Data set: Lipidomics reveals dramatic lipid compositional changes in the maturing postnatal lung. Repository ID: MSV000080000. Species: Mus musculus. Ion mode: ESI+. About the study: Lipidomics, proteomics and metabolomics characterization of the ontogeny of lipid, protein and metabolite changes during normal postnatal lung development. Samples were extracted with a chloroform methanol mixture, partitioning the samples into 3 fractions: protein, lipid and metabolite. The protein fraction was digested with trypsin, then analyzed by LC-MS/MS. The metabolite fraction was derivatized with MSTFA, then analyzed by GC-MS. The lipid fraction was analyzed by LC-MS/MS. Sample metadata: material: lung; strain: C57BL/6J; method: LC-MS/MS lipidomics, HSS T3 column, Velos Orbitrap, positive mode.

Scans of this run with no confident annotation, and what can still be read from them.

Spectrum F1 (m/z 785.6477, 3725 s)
m=183.9704 h=6962
m=184.9486 h=319
m=392.2175 h=306
m=393.2662 h=345
m=394.2781 h=392
m=643.6396 h=547
m=644.6056 h=9999 "C39H83NO3P+ loss of C6H7NO3"
m=726.4999 h=1434
m=767.6353 h=1482 "C45H88N2O5P+ loss of H2O"
Annotation?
Best ion formula, uncertain: C45H90N2O6P+. (p = 0.56)

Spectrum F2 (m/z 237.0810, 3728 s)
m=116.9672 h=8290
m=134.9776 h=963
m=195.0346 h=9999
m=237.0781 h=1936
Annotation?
Likely calcium adduct ion: CaC8H21O3S+. (p = 0.93)

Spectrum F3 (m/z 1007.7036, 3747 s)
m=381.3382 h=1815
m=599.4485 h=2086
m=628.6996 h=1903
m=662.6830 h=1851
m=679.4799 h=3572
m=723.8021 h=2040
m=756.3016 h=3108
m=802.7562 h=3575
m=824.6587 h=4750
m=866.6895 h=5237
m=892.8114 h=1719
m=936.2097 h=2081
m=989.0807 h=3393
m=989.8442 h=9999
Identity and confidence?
Losses from the precursor: C2H8NO4P to 866.6895.

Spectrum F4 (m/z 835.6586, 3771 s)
m=652.6360 h=558 "C45H82NO+ loss of C2H11NNaO5P"
m=776.6024 h=9999
m=777.3929 h=480
Annotation?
Probably SM 42:2;O2, C47H93N2O6P, as [M+Na]+. A better scan would help confirm this. (p = 0.89)

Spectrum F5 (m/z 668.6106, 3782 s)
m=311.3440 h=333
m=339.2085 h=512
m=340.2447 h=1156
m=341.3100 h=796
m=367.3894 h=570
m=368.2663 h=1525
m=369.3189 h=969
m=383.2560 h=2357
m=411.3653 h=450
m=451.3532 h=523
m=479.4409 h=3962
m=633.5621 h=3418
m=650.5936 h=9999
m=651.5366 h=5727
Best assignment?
Best ion formula, uncertain: C41H82NO5+. A better scan would help confirm this.

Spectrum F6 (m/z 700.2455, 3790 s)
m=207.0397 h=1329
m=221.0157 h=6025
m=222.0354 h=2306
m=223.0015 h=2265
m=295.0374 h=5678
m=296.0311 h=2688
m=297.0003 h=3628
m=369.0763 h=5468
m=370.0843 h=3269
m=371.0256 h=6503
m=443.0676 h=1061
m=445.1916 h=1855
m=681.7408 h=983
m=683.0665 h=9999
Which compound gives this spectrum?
Reads as siloxane background ion. A better scan would help confirm this. (p = 0.93)

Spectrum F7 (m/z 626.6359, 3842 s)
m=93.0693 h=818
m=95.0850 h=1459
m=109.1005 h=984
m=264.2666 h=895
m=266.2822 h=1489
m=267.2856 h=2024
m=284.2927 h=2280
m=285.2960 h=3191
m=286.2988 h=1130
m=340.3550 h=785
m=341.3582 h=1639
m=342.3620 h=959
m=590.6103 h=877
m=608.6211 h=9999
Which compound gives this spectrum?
By mass alone: 109.1005 C8H13+, 95.0850 C7H11+, 93.0693 C7H9+.

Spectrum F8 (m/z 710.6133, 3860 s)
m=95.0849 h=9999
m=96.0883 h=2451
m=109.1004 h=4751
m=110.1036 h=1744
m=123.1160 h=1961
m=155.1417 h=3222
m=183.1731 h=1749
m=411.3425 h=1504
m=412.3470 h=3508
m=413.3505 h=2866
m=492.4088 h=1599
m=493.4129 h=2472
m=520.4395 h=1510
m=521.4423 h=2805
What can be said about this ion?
By mass alone: 123.1160 C9H15+, 109.1004 C8H13+, 95.0849 C7H11+.

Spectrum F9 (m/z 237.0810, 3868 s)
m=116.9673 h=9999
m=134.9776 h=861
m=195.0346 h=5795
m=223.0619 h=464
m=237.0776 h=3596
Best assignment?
Likely calcium adduct ion: CaC8H21O3S+. (p = 0.93)

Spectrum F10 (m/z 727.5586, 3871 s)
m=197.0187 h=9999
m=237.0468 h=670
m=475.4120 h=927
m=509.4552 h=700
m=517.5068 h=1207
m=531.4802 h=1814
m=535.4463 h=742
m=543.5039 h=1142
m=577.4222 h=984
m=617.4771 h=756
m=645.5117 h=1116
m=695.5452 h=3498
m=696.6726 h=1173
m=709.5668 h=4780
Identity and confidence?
Best ion formula, uncertain: C42H80O7P+. Another ion of the same compound would help confirm this.

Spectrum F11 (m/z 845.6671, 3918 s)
m=183.9887 h=9994
m=185.0331 h=2491
m=186.0073 h=1699 "C7H7O4P+•"
m=355.0381 h=509
m=589.5070 h=1280
m=659.6449 h=1195
m=660.5986 h=9999 "C39H83NO4P+ loss of C8H11NO4"
m=662.5959 h=506
m=704.7273 h=1302
m=747.7258 h=733
m=786.6190 h=5746
m=787.5614 h=782
m=827.7167 h=3855
m=836.4872 h=459
Best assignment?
Best ion formula, uncertain: C47H94N2O8P+.

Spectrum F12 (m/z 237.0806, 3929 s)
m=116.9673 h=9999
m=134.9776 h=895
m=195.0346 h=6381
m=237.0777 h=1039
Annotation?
Likely calcium adduct ion: CaC8H21O3S+. (p = 0.93)

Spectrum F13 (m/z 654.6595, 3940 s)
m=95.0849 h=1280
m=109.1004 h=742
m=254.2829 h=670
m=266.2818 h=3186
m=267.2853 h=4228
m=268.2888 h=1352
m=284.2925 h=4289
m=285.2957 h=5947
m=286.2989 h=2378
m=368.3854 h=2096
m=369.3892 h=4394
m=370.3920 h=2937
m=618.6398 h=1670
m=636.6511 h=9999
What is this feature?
Losses from the precursor: H2O to 636.6511, 2 H2O to 618.6398. By mass alone: 109.1004 C8H13+, 95.0849 C7H11+.

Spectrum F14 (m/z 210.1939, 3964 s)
m=96.0799 h=711 "C6H10N+ loss of C6H14N2"
m=98.0958 h=3132 "C6H12N+ loss of C6H12N2"
m=113.1065 h=1518 "C6H13N2+ loss of C6H11N"
m=138.1266 h=6620 "C9H16N+ loss of C3H8N2"
m=148.1111 h=839
m=149.1189 h=1064 "C10H15N+•"
m=150.0901 h=1135
m=153.1091 h=577
m=153.1373 h=9999 "C9H17N2+ loss of C3H7N"
m=164.1060 h=620
m=168.0990 h=350
m=192.1346 h=432
m=193.1681 h=1482 "C12H21N2+ loss of NH3"
m=210.1948 h=2588 "precursor"
Annotation?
C12H24N3+; most likely C12H23N3 as [M+H]+. No structure assigned. (p = 0.85)

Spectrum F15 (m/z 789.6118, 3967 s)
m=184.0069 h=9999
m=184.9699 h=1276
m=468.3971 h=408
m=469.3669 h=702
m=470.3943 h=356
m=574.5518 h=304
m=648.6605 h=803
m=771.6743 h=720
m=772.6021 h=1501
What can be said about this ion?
Best ion formula, uncertain: C44H87NO8P+. What was isolated is the M+1 isotope of that ion.

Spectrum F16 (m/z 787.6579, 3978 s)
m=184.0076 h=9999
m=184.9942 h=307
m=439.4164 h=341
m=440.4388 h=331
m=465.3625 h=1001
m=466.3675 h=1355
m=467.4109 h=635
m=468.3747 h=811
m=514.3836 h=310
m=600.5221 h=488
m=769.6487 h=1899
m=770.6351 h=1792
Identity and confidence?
Losses from the precursor: NH3 to 770.6351, H2O to 769.6487.

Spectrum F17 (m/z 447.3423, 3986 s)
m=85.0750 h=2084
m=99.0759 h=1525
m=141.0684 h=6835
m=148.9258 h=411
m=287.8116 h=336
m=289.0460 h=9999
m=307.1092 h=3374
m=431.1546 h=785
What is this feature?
By mass alone: 141.0684 C11H9+, 85.0750 C4H9N2+.

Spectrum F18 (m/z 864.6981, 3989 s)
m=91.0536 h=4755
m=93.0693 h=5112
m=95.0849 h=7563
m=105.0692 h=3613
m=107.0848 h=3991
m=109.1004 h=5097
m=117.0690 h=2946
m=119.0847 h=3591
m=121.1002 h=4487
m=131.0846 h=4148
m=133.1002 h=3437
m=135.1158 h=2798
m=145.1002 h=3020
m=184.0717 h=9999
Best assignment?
By mass alone: 145.1002 C11H13+, 135.1158 C10H15+, 133.1002 C10H13+, 131.0846 C10H11+, 121.1002 C9H13+, 119.0847 C9H11+, 117.0690 C9H9+, 109.1004 C8H13+, 107.0848 C8H11+, 105.0692 C8H9+, 95.0849 C7H11+, 93.0693 C7H9+, 91.0536 C7H7+. Possible markers: 91.0536 (benzyl or tropylium).

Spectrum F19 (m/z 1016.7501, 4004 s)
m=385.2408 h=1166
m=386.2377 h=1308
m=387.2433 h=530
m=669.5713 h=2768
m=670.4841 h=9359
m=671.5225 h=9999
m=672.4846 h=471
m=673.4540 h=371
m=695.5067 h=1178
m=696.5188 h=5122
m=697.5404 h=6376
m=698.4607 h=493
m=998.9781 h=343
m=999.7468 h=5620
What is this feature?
Best ion formula, uncertain: C67H100NO6+. What was isolated is the M+2 isotope of that ion. (p = 0.73)

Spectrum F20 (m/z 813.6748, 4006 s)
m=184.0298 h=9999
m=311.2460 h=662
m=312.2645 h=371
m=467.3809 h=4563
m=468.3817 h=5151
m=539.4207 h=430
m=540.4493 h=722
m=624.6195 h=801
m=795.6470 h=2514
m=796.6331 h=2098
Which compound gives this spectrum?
Best ion formula, uncertain: C51H90NO6+. What was isolated is the M+1 isotope of that ion. (p = 0.54)

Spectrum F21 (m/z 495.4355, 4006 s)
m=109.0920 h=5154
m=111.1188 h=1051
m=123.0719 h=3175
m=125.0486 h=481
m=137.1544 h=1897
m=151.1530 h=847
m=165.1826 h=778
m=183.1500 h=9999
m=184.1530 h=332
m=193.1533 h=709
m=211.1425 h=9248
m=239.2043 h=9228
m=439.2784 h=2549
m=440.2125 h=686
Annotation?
Ion formula C31H59O4+; adduct and structure open. A better scan would help confirm this. Much of the strong signal is not assigned to this ion.

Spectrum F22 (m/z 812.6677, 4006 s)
m=184.0361 h=1072 "C8H8O5+•"
m=293.1672 h=554
m=311.2117 h=955
m=467.4225 h=9999 "C33H55O+"
m=539.4152 h=1122 "C31H57NO6+•"
m=623.5529 h=987
m=627.5164 h=378
m=795.6704 h=2223 "C51H89NO5+•"
Which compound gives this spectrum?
Best ion formula, uncertain: C51H90NO6+. (p = 0.52)

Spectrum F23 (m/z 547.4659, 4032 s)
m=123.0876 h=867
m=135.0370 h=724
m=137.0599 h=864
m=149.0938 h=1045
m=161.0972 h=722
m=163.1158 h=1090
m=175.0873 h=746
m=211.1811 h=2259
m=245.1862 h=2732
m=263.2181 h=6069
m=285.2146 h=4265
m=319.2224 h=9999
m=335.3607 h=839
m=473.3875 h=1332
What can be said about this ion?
Ion formula C35H63O4+; adduct and structure open. A better scan would help confirm this. Much of the strong signal is not assigned to this ion.

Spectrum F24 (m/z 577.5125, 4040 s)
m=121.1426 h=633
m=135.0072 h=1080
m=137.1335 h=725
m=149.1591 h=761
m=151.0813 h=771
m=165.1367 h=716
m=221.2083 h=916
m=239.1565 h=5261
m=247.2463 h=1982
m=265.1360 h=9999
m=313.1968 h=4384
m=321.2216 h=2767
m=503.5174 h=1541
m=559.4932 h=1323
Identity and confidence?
Ion formula C37H69O4+; adduct and structure open. A better scan would help confirm this.

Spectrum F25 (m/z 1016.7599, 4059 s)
m=293.2730 h=305
m=311.2812 h=318
m=385.2413 h=1313
m=671.4783 h=9999 "C48H63O2+"
m=672.2388 h=334
m=673.6182 h=539
m=695.5038 h=5556 "C50H65NO+•"
m=697.5216 h=374
m=999.7451 h=3186
What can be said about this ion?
Ion formula C67H102NO6+; adduct and structure open. Likely class: Glycerolipids. A better scan would help confirm this. (p = 0.96)

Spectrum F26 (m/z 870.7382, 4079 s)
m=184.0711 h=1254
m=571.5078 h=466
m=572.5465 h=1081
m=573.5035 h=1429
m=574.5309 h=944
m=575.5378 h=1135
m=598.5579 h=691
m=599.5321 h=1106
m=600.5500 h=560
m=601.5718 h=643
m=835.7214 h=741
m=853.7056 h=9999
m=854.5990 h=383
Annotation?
Best ion formula, uncertain: C55H98NO6+. What was isolated is the M+2 isotope of that ion. (p = 0.83)

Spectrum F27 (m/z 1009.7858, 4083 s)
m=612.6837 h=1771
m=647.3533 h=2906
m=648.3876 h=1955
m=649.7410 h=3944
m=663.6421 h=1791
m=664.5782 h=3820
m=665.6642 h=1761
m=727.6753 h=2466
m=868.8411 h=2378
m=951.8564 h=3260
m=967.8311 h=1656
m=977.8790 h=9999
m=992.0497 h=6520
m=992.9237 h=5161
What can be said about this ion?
Best ion formula, uncertain: C65H105N2O6+. Another ion of the same compound would help confirm this. Much of the strong signal is not assigned to this ion.

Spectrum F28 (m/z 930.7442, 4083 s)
m=313.2501 h=1736 "C22H33O+"
m=583.5302 h=671
m=585.5040 h=3520 "C35H69O6+"
m=587.5262 h=867
m=597.4820 h=2898 "C39H65O4+"
m=609.4800 h=1456
m=611.5061 h=9999
m=625.5262 h=2037
m=635.5546 h=432 "C40H75O5+"
m=645.5804 h=546
m=657.4799 h=2217
m=895.7036 h=714
m=898.7546 h=5688
m=913.6981 h=9672
Best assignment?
Best ion formula, uncertain: C60H100NO6+. Likely class: Glycerolipids. (p = 0.76)

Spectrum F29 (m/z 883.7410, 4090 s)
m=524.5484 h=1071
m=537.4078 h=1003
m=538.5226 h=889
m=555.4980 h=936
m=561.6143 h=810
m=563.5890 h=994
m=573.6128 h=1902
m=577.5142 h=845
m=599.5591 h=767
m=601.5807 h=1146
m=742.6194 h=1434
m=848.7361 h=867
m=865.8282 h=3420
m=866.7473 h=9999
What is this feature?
Best ion formula, uncertain: C55H99N2O6+. Another ion of the same compound would help confirm this.
